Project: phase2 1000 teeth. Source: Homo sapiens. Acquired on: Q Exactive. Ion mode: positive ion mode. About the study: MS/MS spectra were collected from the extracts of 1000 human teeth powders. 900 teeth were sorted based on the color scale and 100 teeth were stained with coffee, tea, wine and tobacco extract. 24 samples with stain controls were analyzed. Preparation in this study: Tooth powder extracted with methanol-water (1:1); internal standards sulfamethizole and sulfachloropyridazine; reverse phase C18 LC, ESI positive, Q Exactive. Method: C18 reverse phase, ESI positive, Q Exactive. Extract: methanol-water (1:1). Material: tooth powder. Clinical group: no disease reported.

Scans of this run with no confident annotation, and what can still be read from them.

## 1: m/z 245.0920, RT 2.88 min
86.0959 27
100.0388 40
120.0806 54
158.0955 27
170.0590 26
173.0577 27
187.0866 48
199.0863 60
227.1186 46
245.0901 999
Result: Neutral losses: CH2O2 to 199.0863. Formula candidates: C13H13N2O3+ (58% of fragment height). If right, neutral C13H12N2O3, [M+H]+. Under C13H13N2O3+: assigned ions: 199.0863 C12H11N2O+, 120.0806 C8H10N+. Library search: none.

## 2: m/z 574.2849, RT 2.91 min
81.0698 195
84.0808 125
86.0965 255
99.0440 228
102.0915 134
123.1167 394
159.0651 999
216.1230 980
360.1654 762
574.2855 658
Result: Ion formula probably C27H44NO12+.

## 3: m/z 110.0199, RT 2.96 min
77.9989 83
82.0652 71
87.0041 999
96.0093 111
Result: Likely magnesium adduct ion: MgC2H4N3O+.

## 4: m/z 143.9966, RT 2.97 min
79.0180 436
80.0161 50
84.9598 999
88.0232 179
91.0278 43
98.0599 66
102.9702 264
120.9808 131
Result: Likely calcium adduct ion: CaC3H6NO3+.

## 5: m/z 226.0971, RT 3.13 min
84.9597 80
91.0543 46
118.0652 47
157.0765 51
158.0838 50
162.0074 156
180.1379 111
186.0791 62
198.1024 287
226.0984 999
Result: Neutral losses: CO to 198.1024. Likely formula C13H11N3O ([M+H]+, ion C13H12N3O+).

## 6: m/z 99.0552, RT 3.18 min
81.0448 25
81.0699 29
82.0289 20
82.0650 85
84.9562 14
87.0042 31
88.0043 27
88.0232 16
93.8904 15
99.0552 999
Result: Neutral losses: NH3 to 82.0289, H2O to 81.0448. Fragment formulas: 82.0289 C4H4NO+, 81.0448 C4H5N2+. Likely formula C4H6N2O ([M+H]+, ion C4H7N2O+).

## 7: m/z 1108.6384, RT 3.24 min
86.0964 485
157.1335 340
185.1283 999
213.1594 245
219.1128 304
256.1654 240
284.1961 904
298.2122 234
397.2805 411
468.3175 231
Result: Small ions: 157.1335 C8H17N2O+, 86.0964 C5H12N+. Possible markers: 86.0964 (leucine or isoleucine immonium). No formula scored well. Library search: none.

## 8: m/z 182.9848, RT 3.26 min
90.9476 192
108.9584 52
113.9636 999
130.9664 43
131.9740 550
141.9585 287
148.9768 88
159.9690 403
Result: Likely inorganic or metal-containing ion.

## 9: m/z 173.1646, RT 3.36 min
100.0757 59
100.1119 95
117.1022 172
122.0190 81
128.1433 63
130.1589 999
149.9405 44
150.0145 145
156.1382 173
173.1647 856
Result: Neutral losses: NH3 to 156.1382, HNCO to 130.1589, C4H8 to 117.1022. Fragment formulas: 156.1382 C9H18NO+, 130.1589 C8H20N+, 117.1022 C5H13N2O+, 100.1119 C6H14N+. Tentatively 1,1-dibutylurea, CCCCN(CCCC)C(N)=O (C9H20N2O, [M+H]+). Likely class: Organic carbonic acids and derivatives.
Chance of each structure for C9H20N2O [M+H]+: 53% 1,1-dibutylurea, CCCCN(CCCC)C(N)=O; 47% other

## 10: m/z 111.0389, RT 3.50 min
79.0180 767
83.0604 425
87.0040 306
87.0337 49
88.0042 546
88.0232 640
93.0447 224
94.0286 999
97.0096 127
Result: No formula scored well. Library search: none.

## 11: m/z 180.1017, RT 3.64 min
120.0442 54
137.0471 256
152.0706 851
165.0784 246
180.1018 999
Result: Neutral losses: C2H4 to 152.0706. Tentatively ethyl 4-(methylamino)benzoate, CCOC(=O)c1ccc(NC)cc1 (C10H13NO2, [M+H]+). Likely class: Benzene and substituted derivatives.
Chance of each structure for C10H13NO2 [M+H]+: 54% ethyl 4-(methylamino)benzoate, CCOC(=O)c1ccc(NC)cc1; 46% other

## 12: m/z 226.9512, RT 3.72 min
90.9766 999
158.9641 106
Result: Likely salt cluster ion: C3H3O6Na4+.

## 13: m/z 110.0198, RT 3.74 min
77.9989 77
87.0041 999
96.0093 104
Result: Likely magnesium adduct ion: MgC2H4N3O+. A better scan would help confirm this.

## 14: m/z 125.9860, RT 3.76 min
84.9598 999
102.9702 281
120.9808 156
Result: Likely calcium adduct ion: CaC3H4NO2+.

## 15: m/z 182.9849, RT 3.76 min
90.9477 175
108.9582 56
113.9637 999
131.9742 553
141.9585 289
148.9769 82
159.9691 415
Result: Likely inorganic or metal-containing ion.

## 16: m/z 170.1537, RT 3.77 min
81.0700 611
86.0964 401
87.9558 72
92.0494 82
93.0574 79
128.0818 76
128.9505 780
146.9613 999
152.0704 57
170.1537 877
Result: Main product ions: 86.0964 C5H12N+, 81.0700 C6H9+. The ion is C10H20NO+.

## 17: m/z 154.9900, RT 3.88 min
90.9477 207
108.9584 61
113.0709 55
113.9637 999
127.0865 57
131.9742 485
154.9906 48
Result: Likely inorganic or metal-containing ion.

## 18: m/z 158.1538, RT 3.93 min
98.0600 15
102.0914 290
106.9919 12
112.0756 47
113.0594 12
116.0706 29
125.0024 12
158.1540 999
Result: Neutral losses: C4H8 to 102.0914. Likely formula C9H19NO ([M+H]+, ion C9H20NO+). A better scan would help confirm this.

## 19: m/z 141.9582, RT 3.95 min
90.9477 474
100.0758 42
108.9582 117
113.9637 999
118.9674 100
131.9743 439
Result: Likely inorganic or metal-containing ion.

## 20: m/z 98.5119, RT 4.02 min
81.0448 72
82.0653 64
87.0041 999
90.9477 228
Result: No formula scored well. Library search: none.

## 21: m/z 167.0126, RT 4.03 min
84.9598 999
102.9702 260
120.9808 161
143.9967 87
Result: Likely inorganic or metal-containing ion.

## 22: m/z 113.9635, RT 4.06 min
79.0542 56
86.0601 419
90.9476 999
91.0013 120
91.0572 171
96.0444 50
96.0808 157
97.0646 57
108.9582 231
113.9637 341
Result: No formula scored well. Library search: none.

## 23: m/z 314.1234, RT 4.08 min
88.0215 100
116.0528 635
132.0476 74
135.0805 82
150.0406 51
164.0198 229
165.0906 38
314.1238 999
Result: Small ions: 135.0805 C9H11O+. Formula candidates: C15H24NO2S2+ (100% of fragment height). If right, neutral C15H23NO2S2, [M+H]+. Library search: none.

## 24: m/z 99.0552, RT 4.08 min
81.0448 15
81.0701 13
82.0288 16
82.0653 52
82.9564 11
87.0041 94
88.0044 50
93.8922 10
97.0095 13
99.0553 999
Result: Neutral losses: NH3 to 82.0288, H2O to 81.0448. Main product ions: 82.0288 C4H4NO+, 81.0448 C4H5N2+. Likely formula C4H6N2O ([M+H]+, ion C4H7N2O+).

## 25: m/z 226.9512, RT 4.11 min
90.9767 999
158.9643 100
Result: Likely salt cluster ion: C3H3O6Na4+.

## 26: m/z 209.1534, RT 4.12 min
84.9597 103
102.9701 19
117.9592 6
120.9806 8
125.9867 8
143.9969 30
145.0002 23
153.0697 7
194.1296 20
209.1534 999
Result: The ion is C13H21O2+. A better scan would help confirm this.

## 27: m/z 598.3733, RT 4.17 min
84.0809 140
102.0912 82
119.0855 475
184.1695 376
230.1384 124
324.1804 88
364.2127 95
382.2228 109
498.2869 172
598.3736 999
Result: Formula candidates: C35H52NO7+ (96% of fragment height). Under C35H52NO7+: main product ions: 498.2869 C29H40NO6+, 184.1695 C11H22NO+, 119.0855 C9H11+, 84.0809 C5H10N+. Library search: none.

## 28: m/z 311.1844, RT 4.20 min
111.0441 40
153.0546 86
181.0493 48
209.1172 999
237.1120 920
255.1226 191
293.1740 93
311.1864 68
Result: Neutral losses: C4H8 to 255.1226. Assigned ions: 293.1740 C17H25O4+, 255.1226 C13H19O5+, 237.1120 C13H17O4+, 209.1172 C12H17O3+, 181.0493 C9H9O4+, 153.0546 C8H9O3+. Likely formula C17H26O5 ([M+H]+, ion C17H27O5+).

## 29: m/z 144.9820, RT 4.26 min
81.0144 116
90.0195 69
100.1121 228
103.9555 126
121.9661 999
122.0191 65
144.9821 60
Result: Likely inorganic or metal-containing ion. A better scan would help confirm this.

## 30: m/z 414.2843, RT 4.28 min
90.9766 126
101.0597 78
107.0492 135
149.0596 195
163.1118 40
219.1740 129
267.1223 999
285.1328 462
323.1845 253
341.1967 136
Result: Main product ions: 341.1967 C18H29O6+, 285.1328 C14H21O6+, 219.1740 C15H23O+, 149.0596 C9H9O2+, 107.0492 C7H7O+, 101.0597 C5H9O2+. The ion is C22H40NO6+. Much of the strong signal is not assigned to this ion.

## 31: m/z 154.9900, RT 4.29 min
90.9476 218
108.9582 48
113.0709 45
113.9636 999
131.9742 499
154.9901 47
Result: Likely inorganic or metal-containing ion.

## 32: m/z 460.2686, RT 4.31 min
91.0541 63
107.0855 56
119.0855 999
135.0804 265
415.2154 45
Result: Tentatively N=C(N)c1ccc(OCCCC2CCN(CCCOc3ccc(C(=N)N)cc3)CC2)cc1 (C25H35N5O2, [M+Na]+). A better scan would help confirm this.
Chance of each structure for C25H35N5O2 [M+Na]+: 60% N=C(N)c1ccc(OCCCC2CCN(CCCOc3ccc(C(=N)N)cc3)CC2)cc1; 40% other

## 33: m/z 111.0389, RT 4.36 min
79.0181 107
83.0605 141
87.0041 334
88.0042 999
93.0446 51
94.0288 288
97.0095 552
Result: No formula scored well. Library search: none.

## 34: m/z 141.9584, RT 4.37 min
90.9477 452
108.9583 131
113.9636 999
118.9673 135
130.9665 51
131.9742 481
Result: Likely inorganic or metal-containing ion.
